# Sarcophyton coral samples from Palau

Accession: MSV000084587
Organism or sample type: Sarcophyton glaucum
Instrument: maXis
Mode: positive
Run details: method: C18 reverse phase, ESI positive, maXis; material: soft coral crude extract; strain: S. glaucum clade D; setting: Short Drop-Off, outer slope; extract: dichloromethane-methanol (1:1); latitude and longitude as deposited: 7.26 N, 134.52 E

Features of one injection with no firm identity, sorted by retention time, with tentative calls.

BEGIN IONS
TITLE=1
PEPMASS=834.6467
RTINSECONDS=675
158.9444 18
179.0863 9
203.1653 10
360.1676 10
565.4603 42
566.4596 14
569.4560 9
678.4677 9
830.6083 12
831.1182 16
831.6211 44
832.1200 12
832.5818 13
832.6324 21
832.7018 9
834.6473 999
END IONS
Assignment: Best ion formula, uncertain: C47H89NNaO9+. Another ion of the same compound would help confirm this.

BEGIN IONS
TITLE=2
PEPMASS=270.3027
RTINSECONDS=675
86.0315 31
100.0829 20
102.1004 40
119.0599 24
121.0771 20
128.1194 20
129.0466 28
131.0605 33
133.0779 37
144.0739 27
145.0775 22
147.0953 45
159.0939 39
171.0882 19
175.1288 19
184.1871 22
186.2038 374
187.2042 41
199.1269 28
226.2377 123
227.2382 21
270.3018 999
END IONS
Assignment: Unassigned.

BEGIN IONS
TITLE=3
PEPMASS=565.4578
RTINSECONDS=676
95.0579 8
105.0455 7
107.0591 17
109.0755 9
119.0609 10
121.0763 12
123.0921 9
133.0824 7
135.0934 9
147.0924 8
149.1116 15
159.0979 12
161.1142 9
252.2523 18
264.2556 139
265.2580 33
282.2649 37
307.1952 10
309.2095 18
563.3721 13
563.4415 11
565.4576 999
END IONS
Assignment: Small ions: 123.0921 C7H11N2+, 119.0609 C7H7N2+, 109.0755 C6H9N2+.

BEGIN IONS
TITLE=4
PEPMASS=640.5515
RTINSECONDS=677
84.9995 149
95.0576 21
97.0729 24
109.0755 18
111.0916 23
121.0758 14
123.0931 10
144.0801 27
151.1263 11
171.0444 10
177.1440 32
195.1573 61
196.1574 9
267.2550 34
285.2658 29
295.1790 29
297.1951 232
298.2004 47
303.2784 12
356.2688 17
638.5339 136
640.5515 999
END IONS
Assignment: Small ions: 111.0916 C6H11N2+, 109.0755 C6H9N2+.

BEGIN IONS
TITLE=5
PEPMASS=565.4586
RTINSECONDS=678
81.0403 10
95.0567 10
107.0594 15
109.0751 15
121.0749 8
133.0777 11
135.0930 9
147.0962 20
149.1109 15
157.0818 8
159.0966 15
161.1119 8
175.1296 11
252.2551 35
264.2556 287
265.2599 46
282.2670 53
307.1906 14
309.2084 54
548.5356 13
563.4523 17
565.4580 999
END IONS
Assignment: Tentative formulas, best first: C33H61N2O5+ 0.13.

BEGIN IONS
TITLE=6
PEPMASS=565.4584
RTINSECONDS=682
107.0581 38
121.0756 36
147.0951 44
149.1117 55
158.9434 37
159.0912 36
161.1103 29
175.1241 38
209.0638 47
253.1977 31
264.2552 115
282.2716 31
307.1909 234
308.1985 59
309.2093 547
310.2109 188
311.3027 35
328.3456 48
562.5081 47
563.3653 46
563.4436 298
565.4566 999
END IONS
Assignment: Tentative formulas, best first: C33H61N2O5+ 0.36.

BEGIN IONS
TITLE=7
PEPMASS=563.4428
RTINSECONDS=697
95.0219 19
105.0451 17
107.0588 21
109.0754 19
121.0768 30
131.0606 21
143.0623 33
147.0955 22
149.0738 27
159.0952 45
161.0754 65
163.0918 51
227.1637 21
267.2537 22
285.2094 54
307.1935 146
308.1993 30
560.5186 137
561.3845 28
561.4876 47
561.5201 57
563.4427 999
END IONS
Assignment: Small ions: 105.0451 C6H5N2+.

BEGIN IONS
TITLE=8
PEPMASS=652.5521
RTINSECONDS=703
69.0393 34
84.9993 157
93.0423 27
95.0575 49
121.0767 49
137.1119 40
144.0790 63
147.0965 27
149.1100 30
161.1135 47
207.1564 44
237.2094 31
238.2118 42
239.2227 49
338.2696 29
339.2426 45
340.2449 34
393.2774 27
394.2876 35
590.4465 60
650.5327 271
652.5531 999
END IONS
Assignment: Best ion formula, uncertain: C39H74NO6+.

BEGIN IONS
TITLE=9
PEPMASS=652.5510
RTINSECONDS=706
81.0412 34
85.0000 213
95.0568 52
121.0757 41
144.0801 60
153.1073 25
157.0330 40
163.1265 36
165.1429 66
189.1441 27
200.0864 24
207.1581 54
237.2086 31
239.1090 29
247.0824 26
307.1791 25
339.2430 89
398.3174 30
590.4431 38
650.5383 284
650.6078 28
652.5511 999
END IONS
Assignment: No annotation.

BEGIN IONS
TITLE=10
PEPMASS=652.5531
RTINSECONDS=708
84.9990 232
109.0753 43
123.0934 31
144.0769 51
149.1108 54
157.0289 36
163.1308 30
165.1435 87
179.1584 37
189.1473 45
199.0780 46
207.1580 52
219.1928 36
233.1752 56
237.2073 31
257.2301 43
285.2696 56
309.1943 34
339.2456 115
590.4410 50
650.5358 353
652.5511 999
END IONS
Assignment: Small ions: 144.0769 C5H10N3O2+.

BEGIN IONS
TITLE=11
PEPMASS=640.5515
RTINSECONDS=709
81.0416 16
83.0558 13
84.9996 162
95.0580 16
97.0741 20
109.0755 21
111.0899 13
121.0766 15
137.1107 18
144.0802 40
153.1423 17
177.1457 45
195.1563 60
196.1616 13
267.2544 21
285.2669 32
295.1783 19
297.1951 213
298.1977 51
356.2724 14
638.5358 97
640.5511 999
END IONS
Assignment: Small ions: 144.0802 C10H10N+, 109.0755 C6H9N2+.

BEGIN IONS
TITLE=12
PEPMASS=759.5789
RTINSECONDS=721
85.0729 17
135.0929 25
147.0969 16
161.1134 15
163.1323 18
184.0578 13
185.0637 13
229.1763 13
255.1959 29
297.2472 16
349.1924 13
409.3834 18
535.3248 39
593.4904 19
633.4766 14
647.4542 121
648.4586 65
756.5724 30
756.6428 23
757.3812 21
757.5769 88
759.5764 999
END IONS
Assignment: Best ion formula, uncertain: C46H79O8+.

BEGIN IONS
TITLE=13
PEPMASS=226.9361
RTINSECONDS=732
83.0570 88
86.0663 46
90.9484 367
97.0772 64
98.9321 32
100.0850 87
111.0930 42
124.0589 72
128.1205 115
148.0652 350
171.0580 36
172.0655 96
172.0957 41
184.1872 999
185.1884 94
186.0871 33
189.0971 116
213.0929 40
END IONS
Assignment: Reads as inorganic or metal-containing ion. This scan alone may not settle the call. (p = 0.78)

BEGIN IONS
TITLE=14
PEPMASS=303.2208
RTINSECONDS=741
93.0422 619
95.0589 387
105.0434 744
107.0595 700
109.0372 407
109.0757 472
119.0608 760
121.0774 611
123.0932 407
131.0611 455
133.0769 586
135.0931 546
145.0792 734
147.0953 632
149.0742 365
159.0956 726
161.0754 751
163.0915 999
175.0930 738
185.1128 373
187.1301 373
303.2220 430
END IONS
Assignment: No confident match or formula.

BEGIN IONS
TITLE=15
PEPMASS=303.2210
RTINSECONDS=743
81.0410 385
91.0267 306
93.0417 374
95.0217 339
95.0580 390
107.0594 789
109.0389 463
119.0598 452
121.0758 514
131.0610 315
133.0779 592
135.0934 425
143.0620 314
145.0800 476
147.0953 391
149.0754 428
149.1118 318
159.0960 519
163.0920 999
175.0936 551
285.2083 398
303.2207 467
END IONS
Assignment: Unknown.

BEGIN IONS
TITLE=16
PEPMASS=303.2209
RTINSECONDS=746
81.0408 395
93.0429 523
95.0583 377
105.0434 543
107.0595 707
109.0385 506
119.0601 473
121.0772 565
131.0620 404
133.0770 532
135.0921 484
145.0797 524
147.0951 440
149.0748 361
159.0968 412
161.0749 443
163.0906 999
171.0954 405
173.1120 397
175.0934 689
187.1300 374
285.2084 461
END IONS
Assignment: Unassigned.

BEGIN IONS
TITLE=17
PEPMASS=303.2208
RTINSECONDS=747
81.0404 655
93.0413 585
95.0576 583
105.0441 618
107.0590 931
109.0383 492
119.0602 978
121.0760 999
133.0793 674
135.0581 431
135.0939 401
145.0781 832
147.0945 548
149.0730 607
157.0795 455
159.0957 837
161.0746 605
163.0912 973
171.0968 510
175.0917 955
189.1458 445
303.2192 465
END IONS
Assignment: Unassigned.

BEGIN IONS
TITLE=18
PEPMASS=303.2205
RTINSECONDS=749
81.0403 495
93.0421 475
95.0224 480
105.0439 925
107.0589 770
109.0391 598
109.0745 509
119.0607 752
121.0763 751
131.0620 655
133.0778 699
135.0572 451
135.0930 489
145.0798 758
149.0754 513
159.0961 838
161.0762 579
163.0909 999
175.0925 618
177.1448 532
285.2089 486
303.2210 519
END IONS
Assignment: Losses from the precursor: H2O to 285.2089.

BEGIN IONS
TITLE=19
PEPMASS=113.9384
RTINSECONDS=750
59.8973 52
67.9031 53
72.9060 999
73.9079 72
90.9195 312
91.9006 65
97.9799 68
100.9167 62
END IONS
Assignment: Reads as inorganic or metal-containing ion. (p = 0.80)

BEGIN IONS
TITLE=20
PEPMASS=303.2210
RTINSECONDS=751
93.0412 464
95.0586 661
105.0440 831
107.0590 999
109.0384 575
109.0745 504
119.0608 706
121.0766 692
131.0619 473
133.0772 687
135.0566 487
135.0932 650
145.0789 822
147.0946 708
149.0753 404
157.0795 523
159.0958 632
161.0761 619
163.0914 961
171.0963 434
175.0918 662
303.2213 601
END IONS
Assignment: Unknown.

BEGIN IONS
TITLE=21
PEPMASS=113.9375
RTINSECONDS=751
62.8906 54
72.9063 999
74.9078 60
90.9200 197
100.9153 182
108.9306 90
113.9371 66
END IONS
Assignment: Reads as inorganic or metal-containing ion. (p = 0.80)
